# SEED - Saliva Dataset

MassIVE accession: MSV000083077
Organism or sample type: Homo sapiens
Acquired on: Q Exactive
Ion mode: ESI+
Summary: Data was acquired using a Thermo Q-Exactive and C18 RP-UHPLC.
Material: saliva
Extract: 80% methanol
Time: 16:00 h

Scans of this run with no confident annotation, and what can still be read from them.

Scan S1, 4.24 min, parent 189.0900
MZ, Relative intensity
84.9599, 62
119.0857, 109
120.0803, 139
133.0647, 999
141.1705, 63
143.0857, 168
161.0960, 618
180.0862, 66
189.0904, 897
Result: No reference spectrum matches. Formula: undetermined. Precursor loses CO to 161.0960, CH2O2 to 143.0857. Low-mass fragments fit 143.0857 C11H11+, 120.0803 C8H10N+, 119.0857 C9H11+.

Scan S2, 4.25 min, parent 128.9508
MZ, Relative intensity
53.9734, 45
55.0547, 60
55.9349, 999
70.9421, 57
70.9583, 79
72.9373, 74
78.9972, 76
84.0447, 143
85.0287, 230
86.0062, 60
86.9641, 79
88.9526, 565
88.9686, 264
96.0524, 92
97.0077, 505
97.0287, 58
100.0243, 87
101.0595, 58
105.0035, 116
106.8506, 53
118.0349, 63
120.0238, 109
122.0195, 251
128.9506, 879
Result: Reads as inorganic or metal-containing ion. Estimated probability 0.80.

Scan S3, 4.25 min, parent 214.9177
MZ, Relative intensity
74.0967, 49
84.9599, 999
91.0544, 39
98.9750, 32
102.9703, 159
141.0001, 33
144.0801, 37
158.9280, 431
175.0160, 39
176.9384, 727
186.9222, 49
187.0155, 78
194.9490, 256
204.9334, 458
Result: Reads as inorganic or metal-containing ion. Estimated probability 0.80.

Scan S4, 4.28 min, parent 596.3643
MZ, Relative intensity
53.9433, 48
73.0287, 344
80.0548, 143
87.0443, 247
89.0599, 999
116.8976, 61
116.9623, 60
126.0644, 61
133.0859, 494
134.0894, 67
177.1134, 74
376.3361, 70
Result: Ion formula probably C28H54NO12+. Estimated probability 0.64.
Peaks:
73.0287 C3H5O2+
87.0443 C4H7O2+
89.0599 C4H9O2+
133.0859 C6H13O3+
Chance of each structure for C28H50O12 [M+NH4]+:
OCCOCCOCCOCCOCCOCCOCCOCCOCCOCCOCCOc1ccccc1: 0.37
something else: 0.63

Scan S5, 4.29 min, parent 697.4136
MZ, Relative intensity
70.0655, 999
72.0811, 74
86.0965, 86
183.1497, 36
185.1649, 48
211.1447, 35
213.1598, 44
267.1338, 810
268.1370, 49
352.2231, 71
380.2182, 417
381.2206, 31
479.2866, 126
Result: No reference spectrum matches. Formula: undetermined. Low-mass fragments fit 86.0965 C5H12N+, 72.0811 C4H10N+, 70.0655 C4H8N+. Possible markers: 70.0655 (proline immonium).

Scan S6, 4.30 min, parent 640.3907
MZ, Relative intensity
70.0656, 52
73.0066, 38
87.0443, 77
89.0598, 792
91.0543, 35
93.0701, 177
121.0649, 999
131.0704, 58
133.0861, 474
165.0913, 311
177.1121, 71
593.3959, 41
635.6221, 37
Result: [M+NH4]+ of C30H54O13, probably OCCOCCOCCOCCOCCOCCOCCOCCOCCOCCOCCOCCOc1ccccc1. Likely class: Phenol ethers. Estimated probability 0.74.
Peaks:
87.0443 C4H7O2+
89.0598 C4H9O2+ (piece *CCOCCO)
93.0701 C7H9+
121.0649 C8H9O+ (piece *CCOc1ccccc1)
131.0704 C6H11O3+
133.0861 C6H13O3+ (piece *CCOCCOCCO)
165.0913 C10H13O2+ (piece *CCOCCOc1ccccc1)
177.1121 C8H17O4+ (piece *CCOCCOCCOCCO)
Chance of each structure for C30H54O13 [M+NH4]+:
OCCOCCOCCOCCOCCOCCOCCOCCOCCOCCOCCOCCOc1ccccc1: 0.74
something else: 0.26

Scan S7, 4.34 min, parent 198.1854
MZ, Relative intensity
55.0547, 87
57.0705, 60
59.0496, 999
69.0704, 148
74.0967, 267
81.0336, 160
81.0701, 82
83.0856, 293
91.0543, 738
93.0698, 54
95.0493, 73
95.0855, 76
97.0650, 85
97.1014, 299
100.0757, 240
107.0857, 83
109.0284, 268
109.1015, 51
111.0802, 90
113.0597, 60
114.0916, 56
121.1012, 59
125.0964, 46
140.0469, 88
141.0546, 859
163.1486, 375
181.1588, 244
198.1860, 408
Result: C12H24NO+; most likely C12H23NO as [M+H]+. No structure assigned. Estimated probability 0.82.
Peaks:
55.0547 C4H7+
57.0705 C4H9+
59.0496 C3H7O+
69.0704 C5H9+
74.0967 C4H12N+
81.0336 C5H5O+
81.0701 C6H9+
83.0856 C6H11+
91.0543 C7H7+
93.0698 C7H9+
95.0493 C6H7O+
95.0855 C7H11+
97.0650 C6H9O+
97.1014 C7H13+
100.0757 C5H10NO+ loss of C7H14
107.0857 C8H11+ loss of C4H13NO
109.1015 C8H13+ loss of C4H11NO
111.0802 C7H11O+ loss of C5H13N
114.0916 C6H12NO+ loss of C6H12
121.1012 C9H13+ loss of C3H11NO
125.0964 C8H13O+ loss of C4H11N
163.1486 C12H19+ loss of H2O + NH3
181.1588 C12H21O+ loss of NH3
198.1860 C12H24NO+ precursor

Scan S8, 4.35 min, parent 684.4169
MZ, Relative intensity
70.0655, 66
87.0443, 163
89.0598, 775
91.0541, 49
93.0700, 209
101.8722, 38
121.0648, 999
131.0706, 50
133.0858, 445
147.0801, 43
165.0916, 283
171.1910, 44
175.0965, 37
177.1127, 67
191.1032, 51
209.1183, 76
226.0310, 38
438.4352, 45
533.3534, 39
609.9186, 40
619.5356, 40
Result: [M+NH4]+ of C32H58O14; best candidate, uncertain: OCCOCCOCCOCCOCCOCCOCCOCCOCCOCCOCCOCCOCCOc1ccccc1. Likely class: Phenol ethers. Estimated probability 0.60.
Peaks:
87.0443 C4H7O2+
89.0598 C4H9O2+
91.0541 C7H7+
93.0700 C7H9+
121.0648 C8H9O+
131.0706 C6H11O3+
133.0858 C6H13O3+
147.0801 C10H11O+
165.0916 C10H13O2+
177.1127 C8H17O4+
209.1183 C12H17O3+
Chance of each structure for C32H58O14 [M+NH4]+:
OCCOCCOCCOCCOCCOCCOCCOCCOCCOCCOCCOCCOCCOc1ccccc1: 0.60
something else: 0.40

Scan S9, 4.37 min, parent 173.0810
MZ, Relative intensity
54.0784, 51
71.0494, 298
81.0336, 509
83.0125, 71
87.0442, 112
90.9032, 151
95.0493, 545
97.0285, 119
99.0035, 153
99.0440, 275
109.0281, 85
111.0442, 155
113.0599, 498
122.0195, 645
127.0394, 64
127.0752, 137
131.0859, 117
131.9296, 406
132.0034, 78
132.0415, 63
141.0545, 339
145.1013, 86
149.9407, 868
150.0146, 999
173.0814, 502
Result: Ion formula probably C8H13O4+.

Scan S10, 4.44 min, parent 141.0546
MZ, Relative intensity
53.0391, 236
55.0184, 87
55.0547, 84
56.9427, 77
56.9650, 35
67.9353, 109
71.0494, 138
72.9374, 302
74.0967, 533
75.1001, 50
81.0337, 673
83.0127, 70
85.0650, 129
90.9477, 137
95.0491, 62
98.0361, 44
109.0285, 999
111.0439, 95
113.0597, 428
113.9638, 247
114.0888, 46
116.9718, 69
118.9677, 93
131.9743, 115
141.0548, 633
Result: C7H9O3+; most likely C7H8O3 as [M+H]+. No structure assigned. Estimated probability 0.81.
Peaks:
53.0391 C4H5+ loss of C3H4O3
55.0184 C3H3O+ loss of C4H6O2
55.0547 C4H7+ loss of C3H2O3
71.0494 C4H7O+ loss of C3H2O2
81.0337 C5H5O+ loss of C2H4O2
83.0127 C4H3O2+ loss of C3H6O
85.0650 C5H9O+ loss of C2O2
95.0491 C6H7O+ loss of CH2O2
109.0285 C6H5O2+ loss of CH4O
111.0439 C6H7O2+ loss of CH2O
113.0597 C6H9O2+ loss of CO
141.0548 C7H9O3+ precursor

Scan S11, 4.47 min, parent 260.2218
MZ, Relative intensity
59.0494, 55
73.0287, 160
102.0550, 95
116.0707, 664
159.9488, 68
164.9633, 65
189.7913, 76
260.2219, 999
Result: [M+H]+ of C14H29NO3; probably CCCCCCCCCCNC(C(=O)O)C(C)O or a near isomer. Estimated probability 0.71.
Peaks:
59.0494 C3H7O+
73.0287 C3H5O2+
102.0550 C4H8NO2+
116.0707 C5H10NO2+
260.2219 C14H30NO3+ precursor
Chance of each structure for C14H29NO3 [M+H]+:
CCCCCCCCCCNC(C(=O)O)C(C)O: 0.40
CCCCCCCCC(C)NC(C(=O)O)C(C)O: 0.04
something else: 0.56

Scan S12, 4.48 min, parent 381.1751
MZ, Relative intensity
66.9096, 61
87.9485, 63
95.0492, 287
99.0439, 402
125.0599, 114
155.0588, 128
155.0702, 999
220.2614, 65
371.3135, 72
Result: C16H29O10+; most likely C16H28O10 as [M+H]+. No structure assigned. Estimated probability 0.86.
Peaks:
95.0492 C6H7O+
99.0439 C5H7O2+
125.0599 C7H9O2+
155.0702 C8H11O3+

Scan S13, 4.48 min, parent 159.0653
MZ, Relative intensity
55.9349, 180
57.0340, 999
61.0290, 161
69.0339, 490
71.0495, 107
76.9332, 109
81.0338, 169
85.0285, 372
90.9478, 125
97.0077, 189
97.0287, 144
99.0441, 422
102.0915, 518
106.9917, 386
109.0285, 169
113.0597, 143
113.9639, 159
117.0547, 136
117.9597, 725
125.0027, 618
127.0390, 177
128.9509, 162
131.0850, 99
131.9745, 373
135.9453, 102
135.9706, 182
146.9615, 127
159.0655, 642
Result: Ion formula probably C7H11O4+.

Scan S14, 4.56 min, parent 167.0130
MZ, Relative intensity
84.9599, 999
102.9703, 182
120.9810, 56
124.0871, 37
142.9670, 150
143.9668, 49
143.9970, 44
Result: Likely calcium adduct ion: CaC5H7N2O2+. Estimated probability 0.86.

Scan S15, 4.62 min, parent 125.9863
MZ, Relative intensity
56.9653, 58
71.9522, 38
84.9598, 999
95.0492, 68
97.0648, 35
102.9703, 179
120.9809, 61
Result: Likely calcium adduct ion: CaC3H4NO2+. Estimated probability 0.65.

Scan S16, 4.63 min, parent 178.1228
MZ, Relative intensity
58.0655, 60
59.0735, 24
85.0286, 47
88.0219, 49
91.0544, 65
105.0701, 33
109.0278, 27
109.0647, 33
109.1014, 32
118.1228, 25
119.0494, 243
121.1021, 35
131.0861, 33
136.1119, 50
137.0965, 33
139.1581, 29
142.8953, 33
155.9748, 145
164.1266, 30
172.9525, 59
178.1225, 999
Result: C11H16NO+; most likely C11H15NO as [M+H]+. No structure assigned. Estimated probability 0.85.
Peaks:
58.0655 C3H8N+
91.0544 C7H7+ loss of C4H9NO
105.0701 C8H9+ loss of C3H7NO
109.0647 C7H9O+ loss of C4H7N
109.1014 C8H13+ loss of C3H3NO
119.0494 C8H7O+ loss of C3H9N
121.1021 C9H13+ loss of C2H3NO
131.0861 C10H11+ loss of CH5NO
136.1119 C9H14N+ loss of C2H2O
137.0965 C9H13O+ loss of C2H3N
178.1225 C11H16NO+ precursor

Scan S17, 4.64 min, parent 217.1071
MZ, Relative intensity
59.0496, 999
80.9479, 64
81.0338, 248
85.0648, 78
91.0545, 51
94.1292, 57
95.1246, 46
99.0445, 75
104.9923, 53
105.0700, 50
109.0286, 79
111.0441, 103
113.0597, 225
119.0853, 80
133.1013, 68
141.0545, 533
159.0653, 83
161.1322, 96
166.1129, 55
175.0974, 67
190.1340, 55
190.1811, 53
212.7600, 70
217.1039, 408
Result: C10H17O5+; most likely C10H16O5 as [M+H]+. No structure assigned. Estimated probability 0.81.
Peaks:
59.0496 C3H7O+
81.0338 C5H5O+
85.0648 C5H9O+
91.0545 C7H7+
99.0445 C5H7O2+
105.0700 C8H9+
109.0286 C6H5O2+
111.0441 C6H7O2+
113.0597 C6H9O2+
119.0853 C9H11+ loss of CH6O5
141.0545 C7H9O3+ loss of C3H8O2
159.0653 C7H11O4+ loss of C3H6O
175.0974 C8H15O4+ loss of C2H2O

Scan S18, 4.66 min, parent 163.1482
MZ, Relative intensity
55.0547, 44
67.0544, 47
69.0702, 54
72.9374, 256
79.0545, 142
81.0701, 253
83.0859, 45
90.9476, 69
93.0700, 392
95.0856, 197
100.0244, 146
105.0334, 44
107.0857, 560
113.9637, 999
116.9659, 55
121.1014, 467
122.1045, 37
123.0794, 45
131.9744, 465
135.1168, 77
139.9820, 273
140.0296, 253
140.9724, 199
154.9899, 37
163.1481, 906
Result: Composition C12H19+; not identified further.

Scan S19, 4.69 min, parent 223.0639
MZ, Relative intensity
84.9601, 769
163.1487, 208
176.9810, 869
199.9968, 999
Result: Reads as inorganic or metal-containing ion. This scan alone may not settle the call. Estimated probability 0.76.
